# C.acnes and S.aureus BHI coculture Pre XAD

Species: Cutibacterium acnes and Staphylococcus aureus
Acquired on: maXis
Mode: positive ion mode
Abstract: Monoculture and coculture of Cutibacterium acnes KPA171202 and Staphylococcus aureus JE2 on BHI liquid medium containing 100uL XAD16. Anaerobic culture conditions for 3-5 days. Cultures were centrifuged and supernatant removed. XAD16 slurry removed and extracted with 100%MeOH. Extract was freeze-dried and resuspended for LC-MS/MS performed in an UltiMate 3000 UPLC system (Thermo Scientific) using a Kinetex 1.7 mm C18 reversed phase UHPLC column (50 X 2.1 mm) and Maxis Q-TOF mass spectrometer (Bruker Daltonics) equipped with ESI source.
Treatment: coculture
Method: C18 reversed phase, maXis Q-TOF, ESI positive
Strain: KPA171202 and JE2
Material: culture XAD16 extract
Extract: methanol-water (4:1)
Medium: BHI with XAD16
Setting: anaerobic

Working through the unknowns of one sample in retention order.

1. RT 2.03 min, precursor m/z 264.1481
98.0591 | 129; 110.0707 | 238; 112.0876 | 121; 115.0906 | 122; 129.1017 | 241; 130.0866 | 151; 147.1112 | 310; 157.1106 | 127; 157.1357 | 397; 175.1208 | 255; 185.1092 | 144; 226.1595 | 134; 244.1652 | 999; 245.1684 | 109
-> Small ions: 130.0866 C6H12NO2+, 110.0707 C5H8N3+. Possible markers: 110.0707 (histidine immonium). Formula: undetermined. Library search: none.

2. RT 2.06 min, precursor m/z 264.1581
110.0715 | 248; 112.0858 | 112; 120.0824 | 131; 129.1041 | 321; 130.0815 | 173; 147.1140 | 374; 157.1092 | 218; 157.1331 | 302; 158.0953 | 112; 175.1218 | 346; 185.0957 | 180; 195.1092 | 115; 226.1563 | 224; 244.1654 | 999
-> Best ion formula, uncertain: C15H22NO3+. The call may need more than this one scan. Some main peaks are unassigned, so the spectrum may be mixed.

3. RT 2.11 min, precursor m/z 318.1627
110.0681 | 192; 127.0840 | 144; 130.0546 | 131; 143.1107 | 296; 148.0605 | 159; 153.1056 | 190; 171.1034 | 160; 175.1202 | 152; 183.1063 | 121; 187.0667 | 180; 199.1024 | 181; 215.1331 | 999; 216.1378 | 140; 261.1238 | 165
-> Candidate ion formulas, none certain: C17H24N3OS+ 0.16. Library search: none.

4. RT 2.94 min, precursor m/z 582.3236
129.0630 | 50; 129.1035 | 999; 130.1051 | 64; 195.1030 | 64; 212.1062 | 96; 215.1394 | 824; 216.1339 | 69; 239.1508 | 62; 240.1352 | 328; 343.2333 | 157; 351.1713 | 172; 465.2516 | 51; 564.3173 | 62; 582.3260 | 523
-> C26H44N7O8+; most likely C26H43N7O8 as [M+H]+. No structure assigned. Likely class: Polypeptides. Estimated probability 0.94.
Possible structures for C26H43N7O8 [M+H]+ (probability): CC(C)C(NC(=O)C1CCCN1C(=O)C(CCCCN)NC(=O)C(CCC(N)=O)NC(=O)C1CCC(=O)N1)C(=O)O (in silico) 0.17; other 0.83
Peak formulas, by exact mass: 582.3260 C26H44N7O8+ precursor; 343.2333 C16H31N4O4+; 240.1352 C11H18N3O3+; 239.1508 C11H19N4O2+; 216.1339 C9H18N3O3+; 215.1394 C10H19N2O3+; 212.1062 C14H14NO+

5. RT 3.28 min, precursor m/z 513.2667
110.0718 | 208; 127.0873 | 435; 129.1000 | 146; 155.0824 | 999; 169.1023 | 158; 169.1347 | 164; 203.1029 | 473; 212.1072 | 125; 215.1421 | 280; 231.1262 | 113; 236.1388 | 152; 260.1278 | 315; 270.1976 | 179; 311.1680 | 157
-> Small ions: 127.0873 C6H11N2O+. Formula: undetermined. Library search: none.

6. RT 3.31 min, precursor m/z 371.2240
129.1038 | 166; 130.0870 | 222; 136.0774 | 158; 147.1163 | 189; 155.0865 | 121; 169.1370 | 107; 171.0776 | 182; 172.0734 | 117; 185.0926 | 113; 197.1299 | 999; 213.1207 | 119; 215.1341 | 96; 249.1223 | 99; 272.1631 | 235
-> Small ions: 147.1163 C11H15+, 130.0870 C6H12NO2+. Formula: undetermined. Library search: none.

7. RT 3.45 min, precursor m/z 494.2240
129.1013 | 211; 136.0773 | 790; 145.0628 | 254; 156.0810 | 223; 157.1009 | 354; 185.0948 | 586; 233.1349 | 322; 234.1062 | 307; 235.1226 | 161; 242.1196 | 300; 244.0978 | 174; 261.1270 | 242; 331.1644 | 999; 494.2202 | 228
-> Tentatively CC(NC(=O)CNC(=O)C(CO)NC(=O)C1CCCN1C(=O)C(N)Cc1ccc(O)cc1)C(=O)O or a related isomer (C22H31N5O8, [M+H]+). Estimated probability 0.66.
Possible structures for C22H31N5O8 [M+H]+ (probability): CC(NC(=O)CNC(=O)C(CO)NC(=O)C1CCCN1C(=O)C(N)Cc1ccc(O)cc1)C(=O)O 0.66; other 0.34
Peak formulas, by exact mass: 494.2202 C22H32N5O8+ precursor; 331.1644 C18H23N2O4+ (C4H9N3O4 lost); 261.1270 C19H17O+; 244.0978 C14H14NO3+; 235.1226 C16H15N2+; 185.0948 C11H11N3+•; 157.1009 C12H13+; 156.0810 C11H10N+; 145.0628 C8H7N3+•; 129.1013 C6H13N2O+

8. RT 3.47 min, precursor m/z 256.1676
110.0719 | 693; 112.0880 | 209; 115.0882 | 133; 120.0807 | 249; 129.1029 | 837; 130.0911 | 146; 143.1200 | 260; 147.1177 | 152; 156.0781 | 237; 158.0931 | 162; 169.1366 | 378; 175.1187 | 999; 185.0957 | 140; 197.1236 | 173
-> Small ions: 129.1029 C6H13N2O+, 120.0807 C8H10N+. Possible markers: 120.0807 (phenylalanine immonium). Formula: undetermined. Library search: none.

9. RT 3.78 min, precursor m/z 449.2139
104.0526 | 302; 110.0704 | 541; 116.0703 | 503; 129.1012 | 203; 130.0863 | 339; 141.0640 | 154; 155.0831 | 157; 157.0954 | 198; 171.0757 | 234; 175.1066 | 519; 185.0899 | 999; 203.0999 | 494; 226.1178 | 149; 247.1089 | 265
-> Small ions: 171.0757 C7H11N2O3+, 130.0863 C6H12NO2+, 116.0703 C5H10NO2+. Formula: undetermined. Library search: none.

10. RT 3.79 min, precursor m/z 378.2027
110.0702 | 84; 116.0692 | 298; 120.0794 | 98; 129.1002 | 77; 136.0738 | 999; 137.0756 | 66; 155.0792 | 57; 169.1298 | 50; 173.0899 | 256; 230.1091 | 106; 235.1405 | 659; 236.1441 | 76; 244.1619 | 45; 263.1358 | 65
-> C19H28N3O5+; most likely C19H27N3O5 as [M+H]+. No structure assigned. A better scan would help confirm this. Estimated probability 0.85.
Peak formulas, by exact mass: 230.1091 C18H14+•

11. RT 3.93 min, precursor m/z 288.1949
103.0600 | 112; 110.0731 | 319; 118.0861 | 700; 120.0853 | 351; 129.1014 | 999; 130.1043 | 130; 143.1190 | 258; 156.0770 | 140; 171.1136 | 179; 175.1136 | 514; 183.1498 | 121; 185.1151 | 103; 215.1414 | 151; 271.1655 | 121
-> Best ion formula, uncertain: C18H26NO2+. Some main peaks are unassigned, so the spectrum may be mixed.

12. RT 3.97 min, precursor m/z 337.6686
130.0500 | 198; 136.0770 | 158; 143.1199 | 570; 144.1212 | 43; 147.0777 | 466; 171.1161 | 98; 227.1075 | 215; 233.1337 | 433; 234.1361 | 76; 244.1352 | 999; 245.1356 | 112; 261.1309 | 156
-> Small ions: 130.0500 C5H8NO3+. Formula: undetermined. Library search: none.

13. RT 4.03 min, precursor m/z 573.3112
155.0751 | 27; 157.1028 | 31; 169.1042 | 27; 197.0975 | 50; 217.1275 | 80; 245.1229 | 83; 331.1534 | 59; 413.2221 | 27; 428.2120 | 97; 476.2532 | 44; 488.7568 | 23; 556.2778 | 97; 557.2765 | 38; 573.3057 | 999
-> Formula: undetermined. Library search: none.

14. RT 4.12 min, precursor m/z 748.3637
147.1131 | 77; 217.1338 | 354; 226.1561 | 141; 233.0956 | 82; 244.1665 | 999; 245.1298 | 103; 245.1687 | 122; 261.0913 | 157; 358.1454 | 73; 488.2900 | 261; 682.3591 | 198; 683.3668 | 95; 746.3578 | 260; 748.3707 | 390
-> Likely CSCCC(NC(=O)C(N)CCC(=O)O)C(=O)N1CCCC1C(=O)NC(Cc1ccccc1)C(=O)N1CCCC1C(=O)NC(CCCCN)C(=O)O or a close isomer (C35H53N7O9S, [M+H]+). Likely class: Polypeptides. Estimated probability 0.77.
Possible structures for C35H53N7O9S [M+H]+ (probability): CSCCC(NC(=O)C(N)CCC(=O)O)C(=O)N1CCCC1C(=O)NC(Cc1ccccc1)C(=O)N1CCCC1C(=O)NC(CCCCN)C(=O)O 0.77; other 0.23
Peak formulas, by exact mass: 748.3707 C35H54N7O9S+ precursor; 244.1665 C11H22N3O3+; 217.1338 C13H17N2O+; 147.1131 C6H15N2O2+

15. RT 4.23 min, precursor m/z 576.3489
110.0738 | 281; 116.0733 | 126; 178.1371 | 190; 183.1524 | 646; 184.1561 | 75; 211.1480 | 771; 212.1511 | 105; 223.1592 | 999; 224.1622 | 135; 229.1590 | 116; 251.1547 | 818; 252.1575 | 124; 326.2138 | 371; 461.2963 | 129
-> C28H46N7O6+; most likely C28H45N7O6 as [M+H]+. No structure assigned.

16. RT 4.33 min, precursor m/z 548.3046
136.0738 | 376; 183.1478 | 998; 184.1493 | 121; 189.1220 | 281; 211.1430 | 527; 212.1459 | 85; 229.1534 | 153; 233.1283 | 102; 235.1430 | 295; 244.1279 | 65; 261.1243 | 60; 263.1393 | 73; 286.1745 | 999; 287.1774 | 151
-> C27H42N5O7+; most likely C27H41N5O7 as [M+H]+. No structure assigned. Likely class: Polypeptides. Estimated probability 0.99.
Possible structures for C27H41N5O7 [M+H]+ (probability): CC(C)CC(NC(=O)C1CCCN1C(=O)C(NC(=O)C(N)Cc1ccc(O)cc1)C(C)C)C(=O)NCC(=O)O (in silico) 0.08; CCC(C)C(NC(=O)C1CCCN1C(=O)C(NC(=O)C(N)Cc1ccc(O)cc1)C(C)C)C(=O)NCC(=O)O (in silico) 0.04; other 0.88
Peak formulas, by exact mass: 263.1393 C14H19N2O3+; 261.1243 C14H17N2O3+; 244.1279 C10H18N3O4+; 233.1283 C13H17N2O2+

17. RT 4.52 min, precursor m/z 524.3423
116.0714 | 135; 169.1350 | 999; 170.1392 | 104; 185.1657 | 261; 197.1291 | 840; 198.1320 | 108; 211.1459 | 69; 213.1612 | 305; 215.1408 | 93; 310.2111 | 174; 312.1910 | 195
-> C26H46N5O6+; most likely C26H45N5O6 as [M+H]+. No structure assigned. Likely class: Polypeptides. Estimated probability 1.00.
Possible structures for C26H45N5O6 [M+H]+ (probability): CC(C)CC(NC(=O)C(N)C(C)C)C(=O)N1CCCC1C(=O)NC(C(=O)N1CCCC1C(=O)O)C(C)C 0.45; CCC(C)C(NC(=O)C(N)C(C)C)C(=O)N1CCCC1C(=O)NC(C(=O)N1CCCC1C(=O)O)C(C)C (in silico) 0.05; other 0.50
Peak formulas, by exact mass: 312.1910 C15H26N3O4+; 310.2111 C16H28N3O3+; 197.1291 C10H17N2O2+; 185.1657 C10H21N2O+; 116.0714 C5H10NO2+

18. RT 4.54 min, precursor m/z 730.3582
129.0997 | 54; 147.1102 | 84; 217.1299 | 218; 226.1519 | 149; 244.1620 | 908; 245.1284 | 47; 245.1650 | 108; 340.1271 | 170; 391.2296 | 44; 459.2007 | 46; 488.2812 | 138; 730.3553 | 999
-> C35H52N7O8S+; most likely C35H51N7O8S as [M+H]+. No structure assigned.

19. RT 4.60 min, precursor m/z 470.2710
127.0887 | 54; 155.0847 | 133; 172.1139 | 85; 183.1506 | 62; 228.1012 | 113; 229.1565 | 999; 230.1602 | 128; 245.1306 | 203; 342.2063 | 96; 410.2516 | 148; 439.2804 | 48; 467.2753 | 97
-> Neutral losses: C2H4O2 to 410.2516. Small ions: 155.0847 C12H11+. Formula: undetermined. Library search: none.

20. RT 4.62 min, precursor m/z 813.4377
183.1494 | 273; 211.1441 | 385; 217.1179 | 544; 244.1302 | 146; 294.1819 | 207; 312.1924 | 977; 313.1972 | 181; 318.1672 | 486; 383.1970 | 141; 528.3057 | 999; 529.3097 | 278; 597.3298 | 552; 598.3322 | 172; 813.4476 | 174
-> C36H61N8O13+; most likely C36H60N8O13 as [M+H]+. No structure assigned. Estimated probability 0.81.
Peak formulas, by exact mass: 528.3057 C29H42N3O6+; 294.1819 C15H24N3O3+; 217.1179 C9H17N2O4+; 211.1441 C11H19N2O2+; 183.1494 C10H19N2O+

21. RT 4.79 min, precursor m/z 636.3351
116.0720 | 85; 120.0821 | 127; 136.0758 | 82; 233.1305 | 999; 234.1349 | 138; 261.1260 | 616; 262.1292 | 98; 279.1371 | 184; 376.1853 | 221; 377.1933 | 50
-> C34H46N5O7+; most likely C34H45N5O7 as [M+H]+. No structure assigned.

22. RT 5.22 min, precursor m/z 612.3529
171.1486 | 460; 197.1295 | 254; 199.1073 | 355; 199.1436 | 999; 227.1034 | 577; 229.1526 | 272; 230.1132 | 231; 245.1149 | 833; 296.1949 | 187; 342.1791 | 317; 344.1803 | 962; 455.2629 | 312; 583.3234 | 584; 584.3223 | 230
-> Neutral losses: C2H4 to 584.3223. Formula: undetermined. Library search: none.

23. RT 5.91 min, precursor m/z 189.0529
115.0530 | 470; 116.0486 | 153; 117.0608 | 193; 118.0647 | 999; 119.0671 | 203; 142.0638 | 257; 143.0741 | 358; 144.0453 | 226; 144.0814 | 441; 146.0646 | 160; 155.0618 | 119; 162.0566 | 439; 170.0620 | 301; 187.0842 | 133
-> Neutral losses: C2H2O3 to 115.0530. Formula: undetermined. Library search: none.

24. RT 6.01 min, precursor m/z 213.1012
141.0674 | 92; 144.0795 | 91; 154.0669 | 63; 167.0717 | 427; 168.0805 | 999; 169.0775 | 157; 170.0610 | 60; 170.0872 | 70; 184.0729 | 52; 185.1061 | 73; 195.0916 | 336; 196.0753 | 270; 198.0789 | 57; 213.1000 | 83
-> Neutral losses: NH3 to 196.0753, H2O to 195.0916, CH3NO to 168.0805. Formula: undetermined. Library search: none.

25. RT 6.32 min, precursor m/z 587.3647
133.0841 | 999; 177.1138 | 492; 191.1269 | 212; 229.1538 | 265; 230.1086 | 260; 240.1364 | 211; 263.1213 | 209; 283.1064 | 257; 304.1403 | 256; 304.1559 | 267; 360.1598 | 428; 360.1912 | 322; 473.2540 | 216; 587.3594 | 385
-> Formula: undetermined. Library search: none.

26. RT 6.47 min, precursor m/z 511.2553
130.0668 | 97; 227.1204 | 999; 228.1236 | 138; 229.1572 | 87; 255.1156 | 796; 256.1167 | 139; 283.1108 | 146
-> C27H35N4O6+; most likely C27H34N4O6 as [M+H]+. No structure assigned. Some main peaks are unassigned, so the spectrum may be mixed.

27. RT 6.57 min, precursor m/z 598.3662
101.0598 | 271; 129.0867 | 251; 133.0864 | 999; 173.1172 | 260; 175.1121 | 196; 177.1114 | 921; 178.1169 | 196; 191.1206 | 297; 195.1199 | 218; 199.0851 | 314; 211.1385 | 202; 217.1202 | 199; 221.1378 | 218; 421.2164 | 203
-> Small ions: 173.1172 C9H17O3+, 133.0864 C6H13O3+, 101.0598 C5H9O2+. Possible markers: 133.0864 (polyethylene glycol unit). Formula: undetermined. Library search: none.

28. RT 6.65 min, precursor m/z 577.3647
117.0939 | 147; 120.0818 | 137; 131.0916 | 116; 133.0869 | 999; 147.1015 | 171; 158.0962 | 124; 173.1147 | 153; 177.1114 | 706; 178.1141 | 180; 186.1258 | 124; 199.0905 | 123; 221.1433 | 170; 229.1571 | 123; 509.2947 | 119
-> Small ions: 158.0962 C11H12N+, 147.1015 C7H15O3+. Formula: undetermined. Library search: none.

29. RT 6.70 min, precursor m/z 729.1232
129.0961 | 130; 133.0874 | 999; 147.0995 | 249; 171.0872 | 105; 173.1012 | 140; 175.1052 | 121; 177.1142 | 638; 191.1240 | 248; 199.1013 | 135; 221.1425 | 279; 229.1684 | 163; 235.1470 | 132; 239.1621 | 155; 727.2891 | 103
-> Small ions: 171.0872 C6H11N4O2+. Formula: undetermined. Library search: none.
